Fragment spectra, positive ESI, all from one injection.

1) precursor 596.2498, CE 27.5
strong (>30%): 124.040 [C6H6NO2+]
medium (5-30%): 173.096 [C12H13O+] 231.138 [C15H19O2+]
weak (<5%): 80.050 [C5H6N+] 96.045 106.029 [C6H4NO+] 145.101 [C11H13+] 191.107 213.128 432.203
Call: Ion C32H38NO10+, likely [M+H]+ of C32H37NO10; structure open. (p = 0.71).

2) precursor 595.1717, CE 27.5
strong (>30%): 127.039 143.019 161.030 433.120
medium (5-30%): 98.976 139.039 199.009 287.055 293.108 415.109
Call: Losses from the precursor: C6H10O5 to 433.120, C6H12O6 to 415.109. By mass alone: 139.039 C7H7O3+, 127.039 C6H7O3+.

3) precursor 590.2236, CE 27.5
strong (>30%): 69.034 [C4H5O+] 71.014 [C3H3O2+] 81.034 [C5H5O+] 85.029 [C4H5O2+] 91.055 [C7H7+] 97.029 [C5H5O2+] 115.039 [C5H7O3+] 181.101 [C14H13+] 243.050 [C10H11O7+] 537.176 [C29H29O10+ loss of 2 H2O + NH3]
Call: Ion formula probably C29H36NO12+. (p = 0.61).

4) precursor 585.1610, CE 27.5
strong (>30%): 85.029 [C4H5O2+] 91.055 [C7H7+] 103.055 [C8H7+] 113.024 [C5H5O3+] 131.049 [C9H7O+] 181.101 [C14H13+] 205.101 [C16H13+] 215.086 [C17H11+] 233.096 [C17H13O+] 261.092 [C18H13O2+]
Call: Ion formula probably C29H29O13+. (p = 0.63).

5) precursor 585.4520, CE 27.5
strong (>30%): 67.055 [C5H7+] 79.055 [C6H7+] 81.071 [C6H9+] 93.071 [C7H9+] 95.086 [C7H11+] 105.070 [C8H9+] 585.452 [C37H61O5+ precursor]
medium (5-30%): 91.055 [C7H7+] 107.086 [C8H11+] 119.086 [C9H11+]
Call: Ion formula probably C37H61O5+.

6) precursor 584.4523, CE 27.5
strong (>30%): 67.055 [C5H7+] 69.071 [C5H9+] 81.071 [C6H9+] 93.071 [C7H9+] 95.086 [C7H11+] 149.133 [C11H17+] 269.175 [C15H25O4+] 287.185 [C15H27O5+] 337.274 [C21H37O3+] 549.416 [C33H57O6+ loss of H2O + NH3]
Call: Ion C33H62NO7+, likely [M+NH4]+ of C33H58O7; structure open. (p = 0.75).

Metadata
Study organism: Euonymus alatus
Mass spectrometer: Q Exactive
Dataset: Reference metabolome of Euonymus alatus, several tissues, redundant spectra removed
